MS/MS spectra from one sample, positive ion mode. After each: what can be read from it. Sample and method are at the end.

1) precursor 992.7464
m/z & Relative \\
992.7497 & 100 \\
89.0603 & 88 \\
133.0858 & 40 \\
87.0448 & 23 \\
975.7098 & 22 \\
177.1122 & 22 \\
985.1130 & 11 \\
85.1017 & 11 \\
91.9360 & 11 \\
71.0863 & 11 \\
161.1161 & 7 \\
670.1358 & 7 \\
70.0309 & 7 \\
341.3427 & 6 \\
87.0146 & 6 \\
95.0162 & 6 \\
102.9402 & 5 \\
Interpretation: Likely formula C50H102O17 ([M+NH4]+, ion C50H106NO17+). (p = 0.77). tR 3.7 min.
Chance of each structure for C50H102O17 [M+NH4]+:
  CCCCCCCCCCCCCCCCCCOCCOCCOCCOCCOCCOCCOCCOCCOCCOCCOCCOCCOCCOCCOCCOCCO (50%)
  CC(C)CCCCCCCCCCCCCCCOCCOCCOCCOCCOCCOCCOCCOCCOCCOCCOCCOCCOCCOCCOCCOCCO (8%)
  other (42%)
Annotated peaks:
  992.7497: precursor
  341.3427: C22H45O2+
  177.1122: C8H17O4+
  133.0858: C6H13O3+
  89.0603: C4H9O2+
  87.0448: C4H7O2+
  85.1017: C6H13+
  71.0863: C5H11+

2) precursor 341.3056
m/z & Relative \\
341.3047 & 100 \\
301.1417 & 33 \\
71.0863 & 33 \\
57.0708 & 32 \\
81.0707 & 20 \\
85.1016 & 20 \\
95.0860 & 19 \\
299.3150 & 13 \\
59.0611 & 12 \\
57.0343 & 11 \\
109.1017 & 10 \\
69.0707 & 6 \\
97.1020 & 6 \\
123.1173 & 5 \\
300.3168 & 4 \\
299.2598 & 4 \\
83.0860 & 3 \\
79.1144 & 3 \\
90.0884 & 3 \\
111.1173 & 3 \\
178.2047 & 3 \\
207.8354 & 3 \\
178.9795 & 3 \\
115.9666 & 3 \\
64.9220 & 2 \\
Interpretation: Ion formula C21H41O3+; adduct and structure open. Class: Glycerolipids. A better scan would help confirm this. (p = 0.93). tR 3.5 min.
Annotated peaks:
  341.3047: precursor
  299.2598: C18H35O3+ loss of C3H6
  123.1173: C9H15+
  111.1173: C8H15+
  109.1017: C8H13+
  97.1020: C7H13+
  95.0860: C7H11+
  85.1016: C6H13+
  83.0860: C6H11+
  81.0707: C6H9+
  71.0863: C5H11+
  69.0707: C5H9+
  57.0708: C4H9+
  57.0343: C3H5O+

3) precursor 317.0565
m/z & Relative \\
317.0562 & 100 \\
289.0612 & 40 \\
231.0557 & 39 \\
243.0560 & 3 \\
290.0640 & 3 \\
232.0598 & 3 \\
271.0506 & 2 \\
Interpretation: Ranked ion formulas (unconfirmed): C13H14N2NaO4S+, score 0.17. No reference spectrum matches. tR 3.5 min.

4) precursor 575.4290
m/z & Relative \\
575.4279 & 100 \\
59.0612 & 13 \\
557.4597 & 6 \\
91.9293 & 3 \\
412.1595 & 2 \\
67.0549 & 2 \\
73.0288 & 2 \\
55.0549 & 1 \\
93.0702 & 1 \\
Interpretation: Fragments with one fitting formula: 93.0702 C7H9+, 73.0288 C3H5O2+, 67.0549 C5H7+, 59.0612 C2H7N2+, 55.0549 C4H7+. No confident formula. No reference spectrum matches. tR 3.7 min.

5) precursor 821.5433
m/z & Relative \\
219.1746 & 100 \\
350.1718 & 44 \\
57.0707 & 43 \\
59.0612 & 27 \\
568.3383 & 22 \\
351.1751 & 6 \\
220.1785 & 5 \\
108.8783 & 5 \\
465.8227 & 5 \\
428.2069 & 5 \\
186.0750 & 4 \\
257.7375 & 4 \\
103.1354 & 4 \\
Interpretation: Fragments with one fitting formula: 59.0612 C2H7N2+, 57.0707 C4H9+. No confident formula. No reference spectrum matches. tR 3.5 min.

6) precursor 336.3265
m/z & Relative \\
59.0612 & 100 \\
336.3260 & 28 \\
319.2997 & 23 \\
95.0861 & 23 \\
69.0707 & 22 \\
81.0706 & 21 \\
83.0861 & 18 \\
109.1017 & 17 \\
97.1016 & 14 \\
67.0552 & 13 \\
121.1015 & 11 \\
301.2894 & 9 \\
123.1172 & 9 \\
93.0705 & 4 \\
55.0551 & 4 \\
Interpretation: Ion formula C22H42NO+; adduct and structure open. A better scan would help confirm this. (p = 0.94). tR 3.5 min.
Annotated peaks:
  336.3260: precursor
  319.2997: C22H39O+ loss of NH3
  301.2894: C22H37+ loss of H2O + NH3
  123.1172: C9H15+
  121.1015: C9H13+
  109.1017: C8H13+
  97.1016: C7H13+
  95.0861: C7H11+
  93.0705: C7H9+
  83.0861: C6H11+
  81.0706: C6H9+
  69.0707: C5H9+
  67.0552: C5H7+
  55.0551: C4H7+

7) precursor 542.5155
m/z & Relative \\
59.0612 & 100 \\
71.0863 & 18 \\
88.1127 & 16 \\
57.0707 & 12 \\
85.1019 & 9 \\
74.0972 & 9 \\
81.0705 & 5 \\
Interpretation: Best ion formula, uncertain: C33H68NO4+. The call may need more than this one scan. Some main peaks are unassigned, so the spectrum may be mixed. tR 3.4 min.

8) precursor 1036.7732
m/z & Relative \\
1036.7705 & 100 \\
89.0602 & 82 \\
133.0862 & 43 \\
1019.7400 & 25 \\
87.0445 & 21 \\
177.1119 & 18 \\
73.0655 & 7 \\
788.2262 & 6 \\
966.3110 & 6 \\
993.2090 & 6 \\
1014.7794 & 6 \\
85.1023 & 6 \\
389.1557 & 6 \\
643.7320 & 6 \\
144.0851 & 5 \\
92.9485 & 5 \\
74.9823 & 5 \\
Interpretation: Likely formula C52H106O18 ([M+NH4]+, ion C52H110NO18+). (p = 0.77). tR 3.6 min.
Chance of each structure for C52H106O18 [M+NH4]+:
  CCCCCCCCCCCCCCCCCCOCCOCCOCCOCCOCCOCCOCCOCCOCCOCCOCCOCCOCCOCCOCCOCCOCCO (48%)
  other (52%)
Annotated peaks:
  1036.7705: precursor
  177.1119: C8H17O4+
  133.0862: C6H13O3+
  89.0602: C4H9O2+
  87.0445: C4H7O2+
  85.1023: C6H13+
  73.0655: C4H9O+

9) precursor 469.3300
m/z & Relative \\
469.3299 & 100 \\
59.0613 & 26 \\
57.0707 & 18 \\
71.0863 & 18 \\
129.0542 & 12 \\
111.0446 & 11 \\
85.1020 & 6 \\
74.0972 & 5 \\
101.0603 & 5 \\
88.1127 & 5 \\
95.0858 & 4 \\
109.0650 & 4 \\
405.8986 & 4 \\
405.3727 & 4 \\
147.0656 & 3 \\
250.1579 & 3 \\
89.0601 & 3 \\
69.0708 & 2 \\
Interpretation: Best ion formula, uncertain: C28H46NaO4+. Another ion of the same compound would help confirm this. (p = 0.69). tR 3.6 min.
Annotated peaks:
  469.3299: precursor
  250.1579: C15H22O3+•
  147.0656: C6H11O4+
  129.0542: C6H9O3+
  111.0446: C6H7O2+
  109.0650: C7H9O+
  101.0603: C5H9O2+
  95.0858: C7H11+
  85.1020: C6H13+
  71.0863: C5H11+
  69.0708: C5H9+
  57.0707: C4H9+

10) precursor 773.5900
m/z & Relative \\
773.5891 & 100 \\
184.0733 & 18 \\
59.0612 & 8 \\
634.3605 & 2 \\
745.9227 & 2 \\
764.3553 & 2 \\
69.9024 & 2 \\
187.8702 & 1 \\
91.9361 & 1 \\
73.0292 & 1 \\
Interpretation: Fragments with one fitting formula: 73.0292 C3H5O2+, 59.0612 C2H7N2+. No confident formula. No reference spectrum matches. tR 3.5 min.

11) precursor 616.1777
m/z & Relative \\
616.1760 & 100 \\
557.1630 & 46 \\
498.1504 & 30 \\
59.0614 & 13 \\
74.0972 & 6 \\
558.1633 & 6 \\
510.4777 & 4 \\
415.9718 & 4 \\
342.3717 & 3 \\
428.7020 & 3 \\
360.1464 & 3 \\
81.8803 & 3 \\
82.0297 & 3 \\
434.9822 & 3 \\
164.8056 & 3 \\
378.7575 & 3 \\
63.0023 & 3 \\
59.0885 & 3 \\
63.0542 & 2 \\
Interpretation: Fragments with one fitting formula: 82.0297 C4H4NO+, 74.0972 C4H12N+, 59.0614 C2H7N2+. No confident formula. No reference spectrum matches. tR 3.6 min.

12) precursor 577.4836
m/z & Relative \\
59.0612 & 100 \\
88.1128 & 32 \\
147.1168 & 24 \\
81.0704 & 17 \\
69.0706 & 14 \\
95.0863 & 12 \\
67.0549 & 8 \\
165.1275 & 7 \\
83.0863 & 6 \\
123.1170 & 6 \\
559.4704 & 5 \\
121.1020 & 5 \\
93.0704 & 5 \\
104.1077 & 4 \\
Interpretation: Fragments with one fitting formula: 147.1168 C11H15+, 123.1170 C9H15+, 121.1020 C9H13+, 95.0863 C7H11+, 88.1128 C5H14N+, 83.0863 C6H11+, 81.0704 C6H9+, 69.0706 C5H9+, 67.0549 C5H7+, 59.0612 C2H7N2+. Ranked ion formulas (unconfirmed): C37H61N4O+, score 0.26. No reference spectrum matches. tR 3.4 min.

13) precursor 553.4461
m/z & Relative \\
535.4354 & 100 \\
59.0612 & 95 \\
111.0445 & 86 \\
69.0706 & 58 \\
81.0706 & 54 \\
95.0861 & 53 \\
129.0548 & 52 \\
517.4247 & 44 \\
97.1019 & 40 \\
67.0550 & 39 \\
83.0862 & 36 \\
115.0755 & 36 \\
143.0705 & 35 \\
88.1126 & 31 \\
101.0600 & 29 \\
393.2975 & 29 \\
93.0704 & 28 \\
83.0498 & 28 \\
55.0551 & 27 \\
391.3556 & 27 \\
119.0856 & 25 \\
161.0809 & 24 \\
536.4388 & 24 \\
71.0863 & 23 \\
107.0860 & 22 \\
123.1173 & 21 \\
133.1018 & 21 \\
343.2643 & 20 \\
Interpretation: Fragments with one fitting formula: 133.1018 C10H13+, 123.1173 C9H15+, 119.0856 C9H11+, 107.0860 C8H11+, 97.1019 C7H13+, 95.0861 C7H11+, 93.0704 C7H9+, 88.1126 C5H14N+, 83.0862 C6H11+, 83.0498 C5H7O+, 81.0706 C6H9+, 71.0863 C5H11+, 69.0706 C5H9+, 67.0550 C5H7+, 59.0612 C2H7N2+, 55.0551 C4H7+. Ranked ion formulas (unconfirmed): C29H57N6O4+, score 0.11. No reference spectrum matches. tR 3.7 min.

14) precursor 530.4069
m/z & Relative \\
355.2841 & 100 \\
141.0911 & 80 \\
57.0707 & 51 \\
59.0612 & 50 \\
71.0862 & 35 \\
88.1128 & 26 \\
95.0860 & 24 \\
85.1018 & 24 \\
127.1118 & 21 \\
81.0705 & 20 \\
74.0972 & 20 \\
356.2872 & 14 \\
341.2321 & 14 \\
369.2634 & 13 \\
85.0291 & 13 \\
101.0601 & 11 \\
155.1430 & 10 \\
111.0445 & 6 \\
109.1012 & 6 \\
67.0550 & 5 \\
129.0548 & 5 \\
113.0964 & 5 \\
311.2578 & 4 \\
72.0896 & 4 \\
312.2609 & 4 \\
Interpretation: Ion formula C29H56NO7+; adduct and structure open. Class: Glycerolipids. A better scan would help confirm this. (p = 0.95). tR 3.7 min.
Annotated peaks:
  369.2634: C21H37O5+
  355.2841: C21H39O4+
  341.2321: C19H33O5+
  311.2578: C19H35O3+
  155.1430: C10H19O+
  141.0911: C8H13O2+
  129.0548: C6H9O3+
  127.1118: C8H15O+
  113.0964: C7H13O+
  111.0445: C6H7O2+
  109.1012: C8H13+
  101.0601: C5H9O2+
  95.0860: C7H11+
  85.1018: C6H13+
  85.0291: C4H5O2+
  81.0705: C6H9+
  71.0862: C5H11+
  67.0550: C5H7+
  57.0707: C4H9+

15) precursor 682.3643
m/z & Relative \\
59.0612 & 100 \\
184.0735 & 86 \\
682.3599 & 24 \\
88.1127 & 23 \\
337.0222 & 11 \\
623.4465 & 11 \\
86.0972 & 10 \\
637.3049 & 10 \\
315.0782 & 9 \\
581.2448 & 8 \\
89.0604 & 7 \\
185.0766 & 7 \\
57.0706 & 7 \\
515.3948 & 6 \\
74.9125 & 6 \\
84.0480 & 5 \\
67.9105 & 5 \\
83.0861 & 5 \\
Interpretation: Fragments with one fitting formula: 89.0604 C4H9O2+, 88.1127 C5H14N+, 86.0972 C5H12N+, 59.0612 C2H7N2+, 57.0706 C4H9+. No confident formula. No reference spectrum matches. tR 3.4 min.

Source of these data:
Organism: Homo sapiens
Extract: chloroform/methanol (2:1)
Material: plasma
Dataset: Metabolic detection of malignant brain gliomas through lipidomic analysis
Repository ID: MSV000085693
